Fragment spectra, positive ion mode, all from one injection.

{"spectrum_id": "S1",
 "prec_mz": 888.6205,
 "data": [[888.617,42,"C48H90NO11S+ (precursor)"],[808.662,29,"C48H90NO8+ (loss of SO3)"],[790.654,100,"C48H88NO7+ (loss of H2O4S)"],[628.600,26,"C42H78NO2+"],[610.587,11],[264.268,5,"C18H34N+"],[262.253,5,"C18H32N+"]]}
Assignment: A weak lead: SHexCer 42:3;O2, C48H89NO11S, [M+H]+. Observed at 381 s.

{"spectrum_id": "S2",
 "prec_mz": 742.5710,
 "data": [[601.510,100],[600.505,15],[599.501,10,"C39H67O4+"],[314.276,4],[184.073,8,"C5H15NO4P+"]]}
Assignment: Tentative composition C42H81NO7P+. A better scan would help confirm this. Observed at 385 s.

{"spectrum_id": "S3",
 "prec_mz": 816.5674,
 "data": [[816.568,100,"C44H83NO10P+ (precursor)"],[758.569,67,"C42H81NO8P+ (loss of C2H2O2)"],[675.533,52],[631.565,95,"C41H75O4+"],[184.073,9,"C5H15NO4P+"]]}
Assignment: Likely the lipid PS 38:2 (C44H82NO10P, [M+H]+). Observed at 393 s.

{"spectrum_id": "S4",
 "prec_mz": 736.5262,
 "data": [[736.537,100],[595.507,10,"C40H67O3+"],[462.294,2,"C23H45NO6P+"],[398.243,14,"C21H37NO4P+"],[361.272,1,"C23H37O3+"],[339.288,23,"C21H39O3+"],[186.077,1],[185.075,2],[184.072,5,"C5H15NO4P+"]]}
Assignment: Tentative composition C42H75NO7P+. Class: Glycerophospholipids. Observed at 397 s.

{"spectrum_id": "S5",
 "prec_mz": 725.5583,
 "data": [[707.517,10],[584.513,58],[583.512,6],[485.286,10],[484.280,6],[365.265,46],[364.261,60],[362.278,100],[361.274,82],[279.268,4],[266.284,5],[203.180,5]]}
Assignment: Ranked ion formulas (unconfirmed): C41H78N2O6P+, score 0.24. Observed at 405 s.

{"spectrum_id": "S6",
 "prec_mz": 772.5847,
 "data": [[772.584,100,"C43H83NO8P+ (precursor)"],[754.612,6],[593.510,5,"C37H69O5+"],[592.554,1],[575.501,18,"C37H67O4+"],[574.543,1],[339.290,2,"C21H39O3+"],[337.273,9,"C21H37O3+"],[313.273,11,"C19H37O3+"],[311.257,1,"C19H35O3+"],[263.239,1],[184.073,22,"C5H15NO4P+"]]}
Assignment: Tentative composition C43H83NO8P+. A better scan would help confirm this. Observed at 405 s.

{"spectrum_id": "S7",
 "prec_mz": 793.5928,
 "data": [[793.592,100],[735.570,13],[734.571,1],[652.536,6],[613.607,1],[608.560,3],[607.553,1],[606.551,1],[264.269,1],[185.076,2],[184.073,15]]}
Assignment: Likely the lipid PC O-38:6 (C46H82NO7P, [M+H]+). What was isolated is the M+1 isotope of that ion. Observed at 406 s.

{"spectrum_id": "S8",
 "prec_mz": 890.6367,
 "data": [[872.614,7],[810.675,29,"C48H92NO8+ (loss of SO3)"],[792.668,100,"C48H90NO7+ (loss of H2O4S)"],[630.615,24,"C42H80NO2+"],[612.606,9],[587.537,10,"C39H71O3+"],[264.268,10,"C18H34N+"]]}
Assignment: A weak lead: SHexCer 42:2;O2, C48H91NO11S, [M+H]+. Observed at 406 s.

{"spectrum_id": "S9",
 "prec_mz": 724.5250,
 "data": [[724.524,100,"C41H75NO7P+ (precursor)"],[583.506,16,"C39H67O3+"],[484.282,4,"C25H43NO6P+"],[364.260,26],[361.272,44,"C23H37O3+"],[266.282,2,"C18H36N+"],[203.178,2,"C15H23+"]]}
Assignment: A weak lead: PE O-36:5, C41H74NO7P, [M+H]+. Observed at 407 s.

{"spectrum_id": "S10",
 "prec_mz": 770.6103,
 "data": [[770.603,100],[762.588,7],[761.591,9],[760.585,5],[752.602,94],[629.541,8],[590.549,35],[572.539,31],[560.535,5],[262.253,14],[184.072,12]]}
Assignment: Losses from the precursor: H2O to 752.602, C6H12O6 to 590.549. Observed at 409 s.

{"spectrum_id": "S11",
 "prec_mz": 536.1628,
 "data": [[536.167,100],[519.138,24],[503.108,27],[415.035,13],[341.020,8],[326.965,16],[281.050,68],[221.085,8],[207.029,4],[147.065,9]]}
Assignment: Reads as siloxane background ion. Observed at 414 s.

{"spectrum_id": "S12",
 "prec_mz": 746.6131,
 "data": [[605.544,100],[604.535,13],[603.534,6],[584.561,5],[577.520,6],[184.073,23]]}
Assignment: Composition C42H84NO9+; not identified further. A better scan would help confirm this. Observed at 416 s.

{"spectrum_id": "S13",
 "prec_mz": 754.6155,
 "data": [[754.617,38,"C44H84NO8+ (precursor)"],[736.607,100,"C44H82NO7+ (loss of H2O)"],[592.566,8,"C38H74NO3+"],[574.555,51,"C38H72NO2+"],[556.544,16,"C38H70NO+"],[262.253,25,"C18H32N+"]]}
Assignment: A weak lead: HexCer 38:2;O2, C44H83NO8, [M+H]+. Observed at 418 s.

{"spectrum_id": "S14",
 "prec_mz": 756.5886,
 "data": [[756.592,100,"C43H83NO7P+ (precursor)"],[738.612,33],[615.529,5],[594.574,3],[576.561,10],[575.556,3,"C42H71+"],[574.555,2,"C38H72NO2+"],[558.546,3,"C34H72NO4+"],[264.258,1],[263.254,3],[262.254,3,"C18H32N+"],[184.073,16,"C5H15NO4P+"]]}
Assignment: Tentative composition C43H83NO7P+. Observed at 420 s.

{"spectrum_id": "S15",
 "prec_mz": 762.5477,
 "data": [[760.157,9],[385.273,8,"C25H37O3+"],[186.078,19],[185.076,43],[184.073,100,"C5H15NO4P+"]]}
Assignment: Tentative composition C44H77NO7P+. Class: Glycerophospholipids. Observed at 420 s.

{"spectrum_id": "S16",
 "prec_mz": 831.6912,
 "data": [[831.694,100,"C47H96N2O7P+ (precursor)"],[813.681,4,"C47H94N2O6P+ (loss of H2O)"],[772.560,1],[744.552,10],[669.666,2],[651.641,2],[646.590,2,"C38H81NO4P+"],[633.616,1],[603.533,12],[467.359,5,"C23H52N2O5P+"],[184.073,16,"C5H15NO4P+"],[125.001,1]]}
Assignment: Tentative composition C47H96N2O7P+. Observed at 421 s.

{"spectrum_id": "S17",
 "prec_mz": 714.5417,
 "data": [[714.539,100,"C40H77NO7P+ (precursor)"],[696.531,6,"C40H75NO6P+ (loss of H2O)"],[573.523,41,"C38H69O3+"],[462.297,7,"C23H45NO6P+"],[390.276,21],[376.261,48],[339.289,81,"C21H39O3+"],[325.274,37,"C20H37O3+"]]}
Assignment: Tentative composition C40H77NO7P+. Observed at 422 s.

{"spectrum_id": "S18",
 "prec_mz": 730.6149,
 "data": [[730.618,65,"C42H84NO8+ (precursor)"],[568.566,100,"C36H74NO3+"],[550.556,61,"C36H72NO2+"],[284.294,8,"C18H38NO+"]]}
Assignment: Likely the lipid HexCer 36:0;O2 (C42H83NO8, [M+H]+). Observed at 425 s.

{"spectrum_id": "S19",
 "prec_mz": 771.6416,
 "data": [[630.548,100],[629.543,15],[628.537,13],[184.073,10,"C5H15NO4P+"]]}
Assignment: A weak lead: SM 39:2;O2, C44H87N2O6P, [M+H]+. Observed at 426 s.

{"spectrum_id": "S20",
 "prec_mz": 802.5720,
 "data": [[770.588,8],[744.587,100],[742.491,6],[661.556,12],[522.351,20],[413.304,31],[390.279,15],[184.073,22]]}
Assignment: Composition C47H81NO7P+; not identified further. Observed at 431 s.

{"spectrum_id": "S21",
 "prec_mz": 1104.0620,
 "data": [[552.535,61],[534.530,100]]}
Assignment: Tentative composition C70H139N2O6+. A better scan would help confirm this. Much of the strong signal is not assigned to this ion. Observed at 434 s.

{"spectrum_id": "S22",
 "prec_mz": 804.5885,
 "data": [[804.592,100,"C47H83NO7P+ (precursor)"],[786.580,1,"C47H81NO6P+ (loss of H2O)"],[746.601,19],[663.570,10,"C45H75O3+"],[619.567,1,"C40H75O4+"],[605.552,1],[540.342,1,"C29H51NO6P+"],[538.329,1,"C29H49NO6P+"],[417.337,9,"C27H45O3+"],[416.292,3],[415.320,12,"C27H43O3+"],[390.276,5],[389.305,6,"C25H41O3+"],[388.260,4],[184.073,3,"C5H15NO4P+"]]}
Assignment: Composition C47H83NO7P+; not identified further. Observed at 443 s.

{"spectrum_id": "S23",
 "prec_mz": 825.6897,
 "data": [[808.666,10,"C48H90NO8+ (loss of NH3)"],[807.654,100,"C48H89NO8+•"],[790.651,9,"C48H88NO7+ (loss of H2O + NH3)"],[684.592,5],[663.611,4],[645.597,34],[644.596,6,"C42H78NO3+"],[628.605,5,"C42H78NO2+"],[627.585,31],[626.586,4],[615.584,4],[264.269,6,"C18H34N+"]]}
Assignment: A weak lead: HexCer 42:3;O2, C48H89NO8, [M+NH4]+. Another ion of the same compound would help confirm this. Observed at 447 s.

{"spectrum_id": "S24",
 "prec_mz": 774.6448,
 "data": [[612.591,100,"C38H78NO4+"],[594.580,63,"C38H76NO3+"],[184.073,22,"C9H12O4+•"]]}
Assignment: Likely the lipid HexCer 38:0;O3 (C44H87NO9, [M+H]+). Observed at 447 s.

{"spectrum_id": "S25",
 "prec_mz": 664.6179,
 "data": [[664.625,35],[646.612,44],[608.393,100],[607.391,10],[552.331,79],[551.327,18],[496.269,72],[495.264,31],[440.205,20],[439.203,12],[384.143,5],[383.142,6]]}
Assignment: Tentative composition C42H82NO4+. Observed at 455 s.

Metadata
Source: Mus musculus
Study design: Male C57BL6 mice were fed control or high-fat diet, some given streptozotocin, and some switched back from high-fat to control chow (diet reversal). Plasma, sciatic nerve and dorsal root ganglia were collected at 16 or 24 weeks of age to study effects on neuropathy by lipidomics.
Time: 24 weeks of age
Material: sciatic nerve
Strain: C57BL/6
Treatment: high-fat diet plus streptozotocin
Title: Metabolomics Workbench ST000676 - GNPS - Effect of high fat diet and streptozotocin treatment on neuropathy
